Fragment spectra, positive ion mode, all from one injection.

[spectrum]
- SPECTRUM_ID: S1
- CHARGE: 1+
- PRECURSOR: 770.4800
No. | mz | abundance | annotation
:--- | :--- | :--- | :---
1 | 81.0697 | 21 | 
2 | 95.0489 | 35 | 
3 | 95.0854 | 23 | 
4 | 123.0437 | 71 | C7H7O2+
5 | 134.0597 | 135 | C8H8NO+
6 | 152.0702 | 110 | C8H10NO2+
7 | 155.0699 | 51 | C8H11O3+
8 | 201.0908 | 27 | 
9 | 203.1427 | 22 | 
10 | 205.1583 | 55 | C14H21O+
11 | 211.1111 | 21 | 
12 | 221.1529 | 21 | 
13 | 223.1686 | 95 | C14H23O2+
14 | 233.1162 | 27 | 
15 | 235.1320 | 26 | 
16 | 235.1684 | 23 | 
17 | 281.1894 | 40 | C20H25O+
18 | 291.1739 | 21 | 
19 | 299.1996 | 31 | 
20 | 309.1839 | 82 | C21H25O2+
21 | 316.2831 | 26 | 
22 | 327.1945 | 83 | C21H27O3+
23 | 331.2254 | 30 | 
24 | 341.2101 | 50 | C22H29O3+
25 | 345.2050 | 57 | C21H29O4+
26 | 359.2206 | 162 | C22H31O4+
27 | 360.2240 | 24 | 
28 | 377.2310 | 1000 | C22H33O5+
29 | 378.2344 | 151 | 
30 | 397.1973 | 61 | 
Ion formula probably C44H68NO10+. Another ion of the same compound would help confirm this. Observed at 5.7 min.

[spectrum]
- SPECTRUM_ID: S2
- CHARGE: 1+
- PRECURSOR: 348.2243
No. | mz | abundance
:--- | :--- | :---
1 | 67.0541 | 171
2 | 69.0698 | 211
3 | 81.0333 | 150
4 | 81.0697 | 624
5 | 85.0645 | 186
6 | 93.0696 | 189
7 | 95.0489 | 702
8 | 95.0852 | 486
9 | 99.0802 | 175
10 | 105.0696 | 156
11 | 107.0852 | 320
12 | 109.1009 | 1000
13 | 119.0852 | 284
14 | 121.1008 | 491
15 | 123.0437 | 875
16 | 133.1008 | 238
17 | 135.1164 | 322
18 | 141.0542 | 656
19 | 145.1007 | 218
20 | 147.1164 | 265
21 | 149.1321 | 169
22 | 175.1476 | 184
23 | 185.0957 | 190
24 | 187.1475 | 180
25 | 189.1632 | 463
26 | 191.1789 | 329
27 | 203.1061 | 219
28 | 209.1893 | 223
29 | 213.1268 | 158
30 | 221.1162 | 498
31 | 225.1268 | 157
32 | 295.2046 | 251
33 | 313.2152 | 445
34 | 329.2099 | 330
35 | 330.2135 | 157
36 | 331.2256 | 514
Ion formula probably C21H31O4+. What was isolated is the M+1 isotope of that ion. Observed at 5.7 min.

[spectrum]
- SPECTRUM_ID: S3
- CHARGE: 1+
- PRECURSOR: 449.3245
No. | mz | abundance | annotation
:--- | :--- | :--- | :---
1 | 67.0542 | 129 | C5H7+
2 | 74.0962 | 192 | 
3 | 85.0646 | 698 | C5H9O+
4 | 95.0489 | 93 | C6H7O+
5 | 95.0853 | 88 | C7H11+
6 | 107.0853 | 70 | C8H11+
7 | 113.0594 | 666 | C6H9O2+
8 | 121.1009 | 121 | 
9 | 125.0958 | 70 | C8H13O+
10 | 143.0853 | 71 | C11H11+
11 | 143.1062 | 156 | C8H15O2+
12 | 145.1008 | 80 | C11H13+
13 | 147.1164 | 83 | C11H15+
14 | 159.1163 | 96 | C12H15+
15 | 161.1321 | 67 | C12H17+
16 | 171.1163 | 68 | C13H15+
17 | 187.1478 | 69 | C14H19+
18 | 251.1788 | 105 | 
19 | 253.1944 | 1000 | 
20 | 254.1981 | 126 | 
21 | 269.1892 | 131 | 
22 | 271.2049 | 462 | C19H27O+ loss of C8H18O4
23 | 283.2410 | 288 | C21H31+ loss of C6H14O5
24 | 285.2199 | 84 | C20H29O+ loss of C7H16O4
25 | 355.2227 | 76 | 
26 | 373.2721 | 83 | C24H37O3+ loss of C3H8O2
27 | 377.2827 | 137 | C27H37O+ loss of H8O4
28 | 387.2493 | 123 | 
29 | 393.0683 | 105 | 
30 | 395.2929 | 271 | C27H39O2+ loss of 3 H2O
31 | 412.2909 | 110 | 
32 | 413.3033 | 349 | C27H41O3+ loss of 2 H2O
33 | 417.2233 | 80 | 
34 | 431.3139 | 539 | C27H43O4+ loss of H2O
35 | 432.3173 | 91 | 
36 | 449.3237 | 652 | C27H45O5+ (precursor)
Ion formula probably C27H45O5+. Observed at 5.7 min.

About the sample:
Sample origin: Alternaria
Mass spectrometer: Q Exactive
Preparation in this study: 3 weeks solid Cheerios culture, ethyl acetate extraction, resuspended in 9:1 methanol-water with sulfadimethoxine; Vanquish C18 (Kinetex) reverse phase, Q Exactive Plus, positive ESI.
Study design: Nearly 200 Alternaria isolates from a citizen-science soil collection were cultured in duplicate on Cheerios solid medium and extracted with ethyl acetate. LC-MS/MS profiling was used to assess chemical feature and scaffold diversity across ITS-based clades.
Extract: ethyl acetate
Method: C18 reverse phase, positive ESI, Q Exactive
Material: fungal culture extract
Time: 3 weeks
Data set: Chemical and Genetic Fungal Diversity
Accession: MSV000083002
